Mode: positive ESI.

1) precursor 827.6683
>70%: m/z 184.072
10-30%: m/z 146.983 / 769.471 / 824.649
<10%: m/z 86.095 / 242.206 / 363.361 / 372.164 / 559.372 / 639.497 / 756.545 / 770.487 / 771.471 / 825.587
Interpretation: Tentatively the lipid PC O-40:3 (C48H92NO7P, [M+H]+). What was isolated is the M+1 isotope of that ion. Eluted at 12.9 min.

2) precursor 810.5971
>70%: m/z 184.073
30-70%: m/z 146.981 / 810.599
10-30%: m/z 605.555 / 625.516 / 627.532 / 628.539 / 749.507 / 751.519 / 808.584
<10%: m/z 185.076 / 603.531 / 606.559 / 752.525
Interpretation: Ion formula C44H86NNaO8P+; adduct and structure open. Eluted at 12.5 min.

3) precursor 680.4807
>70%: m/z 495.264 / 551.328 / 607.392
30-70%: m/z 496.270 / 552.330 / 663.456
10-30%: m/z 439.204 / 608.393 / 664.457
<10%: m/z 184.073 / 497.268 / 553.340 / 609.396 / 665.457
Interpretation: Ion formula probably C42H67NO4P+. Eluted at 13.1 min.

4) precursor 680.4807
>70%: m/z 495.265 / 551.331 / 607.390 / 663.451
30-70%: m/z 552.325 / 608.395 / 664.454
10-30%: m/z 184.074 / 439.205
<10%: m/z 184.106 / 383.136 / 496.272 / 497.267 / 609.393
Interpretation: [M+NH4]+ of C42H63O4P; probably Tris(2,4-di-tert-butylphenyl)phosphate, CC(C)(C)c1ccc(OP(=O)(Oc2ccc(C(C)(C)C)cc2C(C)(C)C)Oc2ccc(C(C)(C)C)cc2C(C)(C)C)c(C(C)(C)C)c1 or a near isomer. Eluted at 13.0 min.
Possible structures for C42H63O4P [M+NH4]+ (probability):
- Tris(2,4-di-tert-butylphenyl)phosphate, CC(C)(C)c1ccc(OP(=O)(Oc2ccc(C(C)(C)C)cc2C(C)(C)C)Oc2ccc(C(C)(C)C)cc2C(C)(C)C)c(C(C)(C)C)c1 (44%)
- not listed (56%)
Peaks:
- 663.451: C42H64O4P+ loss of NH3
- 607.390: C38H56O4P+ loss of C4H11N
- 495.265: C30H40O4P+

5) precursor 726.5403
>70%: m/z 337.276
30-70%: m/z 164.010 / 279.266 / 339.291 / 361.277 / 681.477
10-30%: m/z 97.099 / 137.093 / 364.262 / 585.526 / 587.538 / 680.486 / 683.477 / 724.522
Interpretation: Ion formula probably C41H77NO7P+. Class: Glycerophospholipids. Eluted at 12.8 min.
Peaks:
- 587.538: C39H71O3+
- 364.262: C25H34NO+
- 339.291: C24H37N+•
- 337.276: C24H35N+•
- 279.266: C19H35O+
- 164.010: C4H7NO4P+

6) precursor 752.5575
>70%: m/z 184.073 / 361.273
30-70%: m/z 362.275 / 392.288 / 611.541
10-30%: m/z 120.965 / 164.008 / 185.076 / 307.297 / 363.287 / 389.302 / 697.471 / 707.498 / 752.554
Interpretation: Ion formula C43H79NO7P+; adduct and structure open. Class: Glycerophospholipids. This scan alone may not settle the call. Eluted at 12.4 min.
Peaks:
- 707.498: C41H72O7P+ loss of C2H7N
- 389.302: C25H41O3+
- 363.287: C23H39O3+
- 361.273: C23H37O3+
- 307.297: C21H39O+

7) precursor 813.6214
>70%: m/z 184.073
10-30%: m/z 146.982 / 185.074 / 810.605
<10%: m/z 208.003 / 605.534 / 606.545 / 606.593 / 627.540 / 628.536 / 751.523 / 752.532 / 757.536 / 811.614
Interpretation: Tentatively the lipid PC 38:3 (C46H86NO8P, [M+H]+). What was isolated is the M+1 isotope of that ion. Eluted at 12.8 min.

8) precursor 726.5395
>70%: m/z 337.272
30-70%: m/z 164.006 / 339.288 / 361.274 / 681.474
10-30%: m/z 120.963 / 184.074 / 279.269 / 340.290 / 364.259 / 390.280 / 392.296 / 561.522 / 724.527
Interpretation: Ion formula probably C41H77NO7P+. Eluted at 12.7 min.

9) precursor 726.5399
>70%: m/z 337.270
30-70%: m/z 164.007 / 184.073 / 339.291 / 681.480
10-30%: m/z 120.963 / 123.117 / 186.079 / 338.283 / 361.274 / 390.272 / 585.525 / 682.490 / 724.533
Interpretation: Ion formula probably C41H77NO7P+. Class: Glycerophospholipids. Eluted at 12.6 min.
Peaks:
- 682.490: C39H71O7P+•
- 681.480: C39H70O7P+ loss of C2H7N
- 361.274: C26H35N+•
- 339.291: C24H37N+•
- 338.283: C24H36N+
- 337.270: C21H37O3+
- 123.117: C9H15+

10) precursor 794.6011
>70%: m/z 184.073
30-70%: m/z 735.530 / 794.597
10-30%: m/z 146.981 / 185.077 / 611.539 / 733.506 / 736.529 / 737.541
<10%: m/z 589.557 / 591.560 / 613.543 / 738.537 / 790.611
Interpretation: Tentatively the lipid PC O-38:5 (C46H84NO7P, [M+H]+). This scan alone may not settle the call. Eluted at 12.7 min.
Peaks:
- 794.597: C46H85NO7P+ precursor
- 738.537: C42H77NO7P+ loss of C4H8
- 737.541: C43H78O7P+ loss of C3H7N
- 735.530: C43H76O7P+ loss of C3H9N

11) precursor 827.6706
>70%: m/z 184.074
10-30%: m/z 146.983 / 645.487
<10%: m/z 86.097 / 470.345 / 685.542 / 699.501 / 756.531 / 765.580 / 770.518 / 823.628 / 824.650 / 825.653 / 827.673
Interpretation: Ion formula probably C48H93NO7P+. What was isolated is the M+1 isotope of that ion. Eluted at 12.5 min.

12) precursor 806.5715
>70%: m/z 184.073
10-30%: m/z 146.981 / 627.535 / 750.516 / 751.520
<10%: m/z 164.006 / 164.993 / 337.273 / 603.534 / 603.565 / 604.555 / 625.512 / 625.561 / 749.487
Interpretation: C46H81NO8P+; most likely C46H80NO8P as [M+H]+. No structure assigned. This scan alone may not settle the call. Eluted at 12.5 min.
Peaks:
- 751.520: C43H76O8P+ loss of C3H5N
- 603.565: C40H75O3+
- 337.273: C21H37O3+
- 164.993: C4H6O5P+

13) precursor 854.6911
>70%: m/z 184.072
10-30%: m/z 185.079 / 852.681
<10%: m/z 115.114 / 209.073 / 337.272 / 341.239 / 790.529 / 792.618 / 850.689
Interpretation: Tentatively the lipid PC O-42:4 (C50H94NO7P, [M+H]+). What was isolated is the M+2 isotope of that ion. Eluted at 12.4 min.

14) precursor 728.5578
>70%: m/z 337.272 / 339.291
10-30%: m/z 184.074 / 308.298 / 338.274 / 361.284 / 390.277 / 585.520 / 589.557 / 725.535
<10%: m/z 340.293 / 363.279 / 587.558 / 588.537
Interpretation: C41H79NO7P+; most likely C41H78NO7P as [M+H]+. No structure assigned. Class: Glycerophospholipids. Eluted at 12.5 min.
Peaks:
- 585.520: C39H69O3+
- 390.277: C27H36NO+
- 361.284: C20H42O3P+
- 339.291: C24H37N+•
- 337.272: C21H37O3+

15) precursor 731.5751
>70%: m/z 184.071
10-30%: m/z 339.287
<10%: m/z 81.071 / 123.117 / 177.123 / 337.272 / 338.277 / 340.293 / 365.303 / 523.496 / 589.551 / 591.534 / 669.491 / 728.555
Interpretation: Tentatively the lipid PE O-36:2 (C41H80NO7P, [M+H]+). What was isolated is the M+1 isotope of that ion. Eluted at 12.8 min.

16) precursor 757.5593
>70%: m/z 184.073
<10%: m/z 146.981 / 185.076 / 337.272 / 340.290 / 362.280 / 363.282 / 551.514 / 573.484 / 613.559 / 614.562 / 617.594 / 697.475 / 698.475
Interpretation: Tentatively the lipid PC 34:3 (C42H78NO8P, [M+H]+). What was isolated is the M+1 isotope of that ion. Eluted at 12.7 min.

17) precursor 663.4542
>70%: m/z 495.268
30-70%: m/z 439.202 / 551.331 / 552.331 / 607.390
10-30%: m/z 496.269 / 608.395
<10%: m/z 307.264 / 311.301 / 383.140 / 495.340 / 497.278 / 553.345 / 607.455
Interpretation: Ion formula C42H64O4P+; adduct and structure open. Eluted at 13.0 min.

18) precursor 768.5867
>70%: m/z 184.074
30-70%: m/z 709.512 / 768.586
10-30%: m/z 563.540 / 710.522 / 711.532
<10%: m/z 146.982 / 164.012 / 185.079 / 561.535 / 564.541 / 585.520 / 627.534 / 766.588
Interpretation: Ion formula probably C44H83NO7P+. This scan alone may not settle the call. Eluted at 12.7 min.
Peaks:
- 768.586: C44H83NO7P+ precursor
- 710.522: C41H75O7P+•
- 709.512: C41H74O7P+ loss of C3H9N
- 627.534: C41H71O4+
- 585.520: C39H69O3+
- 563.540: C40H69N+•

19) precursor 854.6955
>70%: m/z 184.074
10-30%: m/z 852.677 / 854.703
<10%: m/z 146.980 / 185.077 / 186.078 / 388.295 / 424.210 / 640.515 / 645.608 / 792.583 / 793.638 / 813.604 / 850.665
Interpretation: Tentatively the lipid PC O-42:3 (C50H96NO7P, [M+H]+). Eluted at 12.9 min.
Peaks:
- 854.703: C50H97NO7P+ precursor
- 388.295: C21H43NO3P+

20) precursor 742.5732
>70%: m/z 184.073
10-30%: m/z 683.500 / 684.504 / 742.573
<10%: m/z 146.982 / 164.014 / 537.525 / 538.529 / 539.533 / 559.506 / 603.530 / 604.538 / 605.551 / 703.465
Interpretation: Likely the lipid PC O-34:3 (C42H80NO7P, [M+H]+). Eluted at 13.0 min.
Peaks:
- 742.573: C42H81NO7P+ precursor
- 683.500: C39H72O7P+ loss of C3H9N
- 604.538: C35H75NO4P+
- 603.530: C39H71O4+

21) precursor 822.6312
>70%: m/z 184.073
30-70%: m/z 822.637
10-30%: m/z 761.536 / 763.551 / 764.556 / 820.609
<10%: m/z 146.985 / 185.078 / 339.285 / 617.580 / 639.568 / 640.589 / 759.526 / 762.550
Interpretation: Likely the lipid PC O-40:5 (C48H88NO7P, [M+H]+). This scan alone may not settle the call. Eluted at 12.4 min.
Peaks:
- 822.637: C48H89NO7P+ precursor
- 764.556: C44H79NO7P+ loss of C4H10
- 639.568: C43H75O3+

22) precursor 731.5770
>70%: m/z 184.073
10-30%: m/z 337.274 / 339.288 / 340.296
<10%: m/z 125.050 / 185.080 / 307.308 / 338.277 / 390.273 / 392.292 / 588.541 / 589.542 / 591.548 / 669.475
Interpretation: Ion formula C41H81NO7P+; adduct and structure open. Class: Glycerophospholipids. What was isolated is the M+1 isotope of that ion. Eluted at 13.0 min.

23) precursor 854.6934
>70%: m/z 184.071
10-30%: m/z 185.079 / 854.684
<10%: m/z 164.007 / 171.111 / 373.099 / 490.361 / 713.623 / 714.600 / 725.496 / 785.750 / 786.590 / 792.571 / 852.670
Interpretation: Ion formula probably C50H97NO7P+. This scan alone may not settle the call. Eluted at 12.2 min.

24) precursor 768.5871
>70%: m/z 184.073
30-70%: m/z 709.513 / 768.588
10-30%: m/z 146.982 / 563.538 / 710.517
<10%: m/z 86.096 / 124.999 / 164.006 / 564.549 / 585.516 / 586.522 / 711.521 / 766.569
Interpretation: Ion formula probably C44H83NO7P+. This scan alone may not settle the call. Eluted at 12.2 min.
Peaks:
- 768.588: C44H83NO7P+ precursor
- 709.513: C41H74O7P+ loss of C3H9N
- 564.549: C40H70N+
- 563.538: C37H71O3+

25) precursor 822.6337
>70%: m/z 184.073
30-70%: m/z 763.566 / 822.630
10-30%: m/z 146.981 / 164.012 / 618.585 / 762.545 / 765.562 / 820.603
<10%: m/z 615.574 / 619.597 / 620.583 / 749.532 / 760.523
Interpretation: Ion formula probably C48H89NO7P+. Eluted at 12.9 min.
Peaks:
- 822.630: C48H89NO7P+ precursor
- 765.562: C44H80NO7P+•
- 619.597: C41H79O3+

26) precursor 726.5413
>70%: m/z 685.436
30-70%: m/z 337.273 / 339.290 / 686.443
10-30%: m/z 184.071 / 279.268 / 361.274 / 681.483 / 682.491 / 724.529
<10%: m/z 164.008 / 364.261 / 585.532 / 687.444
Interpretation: Ion formula probably C41H77NO7P+. Eluted at 13.0 min.

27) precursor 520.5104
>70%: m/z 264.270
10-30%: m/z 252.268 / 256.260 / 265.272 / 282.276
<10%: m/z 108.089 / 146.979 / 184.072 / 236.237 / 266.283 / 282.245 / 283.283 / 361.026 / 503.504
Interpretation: Ion formula probably C34H66NO2+. This scan alone may not settle the call. Eluted at 12.6 min.

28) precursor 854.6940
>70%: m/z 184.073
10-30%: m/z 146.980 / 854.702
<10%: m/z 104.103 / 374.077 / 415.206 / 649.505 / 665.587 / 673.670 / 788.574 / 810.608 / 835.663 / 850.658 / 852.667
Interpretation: C50H97NO7P+; most likely C50H96NO7P as [M+H]+. No structure assigned. This scan alone may not settle the call. Eluted at 13.0 min.

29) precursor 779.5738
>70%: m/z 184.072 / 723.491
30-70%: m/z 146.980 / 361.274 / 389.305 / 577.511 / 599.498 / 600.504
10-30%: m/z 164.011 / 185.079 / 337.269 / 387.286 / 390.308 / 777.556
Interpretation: Ion formula probably C45H81NO7P+. What was isolated is the M+1 isotope of that ion. Eluted at 12.3 min.

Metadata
Organism: Homo sapiens
Instrument: maXis
Material: sputum
Extract: ethyl acetate and methanol
Method: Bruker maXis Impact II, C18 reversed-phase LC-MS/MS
Clinical group: cystic fibrosis
Data set: Longitudinal CF Sputum Samples
Accession: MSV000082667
